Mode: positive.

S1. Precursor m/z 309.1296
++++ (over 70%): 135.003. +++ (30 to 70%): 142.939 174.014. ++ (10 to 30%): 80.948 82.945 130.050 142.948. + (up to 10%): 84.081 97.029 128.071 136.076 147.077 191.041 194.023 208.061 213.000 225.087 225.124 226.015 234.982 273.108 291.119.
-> Likely formula C11H20N2O8 ([M+H]+, ion C11H21N2O8+). Eluted at 20 s.

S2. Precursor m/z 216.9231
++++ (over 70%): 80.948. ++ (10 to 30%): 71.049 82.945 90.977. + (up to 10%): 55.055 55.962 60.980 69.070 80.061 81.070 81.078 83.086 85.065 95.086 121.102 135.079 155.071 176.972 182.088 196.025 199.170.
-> Likely salt cluster ion: C2H2O4ClNa4+. Estimated probability 0.95. Eluted at 178 s.

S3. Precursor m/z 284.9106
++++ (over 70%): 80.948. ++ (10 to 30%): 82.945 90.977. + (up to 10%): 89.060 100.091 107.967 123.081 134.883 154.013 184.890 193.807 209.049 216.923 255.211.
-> Likely inorganic or metal-containing ion. Estimated probability 0.80. Eluted at 398 s.

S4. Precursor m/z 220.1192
++++ (over 70%): 178.109 [C8H12N5+ loss of C2H2O]. +++ (30 to 70%): 137.083 [C6H9N4+ loss of C4H5NO] 179.093 [C8H11N4O+ loss of C2H3N]. ++ (10 to 30%): 85.076 [C4H9N2+] 97.076 [C5H9N2+] 98.072 [C4H8N3+] 109.076 [C6H9N2+] 110.072 [C5H8N3+] 112.087 [C5H10N3+] 124.087 [C6H10N3+ loss of C4H4N2O] 136.087 [C7H10N3+ loss of C3H4N2O] 138.103 [C7H12N3+ loss of C3H2N2O] 151.098 [C7H11N4+ loss of C3H3NO] 161.082 [C8H9N4+ loss of C2H5NO] 162.103 [C9H12N3+ loss of CH2N2O] 165.114 [C8H13N4+ loss of C2HNO] 175.098 [C9H11N4+ loss of CH3NO] 177.114 179.113 202.110 [C10H12N5+ loss of H2O] 203.130 220.120 [C10H14N5O+ precursor].
-> Best ion formula, uncertain: C10H14N5O+. Estimated probability 0.69. Eluted at 461 s.

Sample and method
Organism: Homo sapiens
Mass spectrometer: Q Exactive
Run details: material: serum
Title: U19 T1000 Serum Untargeted Metabolomics
Keywords: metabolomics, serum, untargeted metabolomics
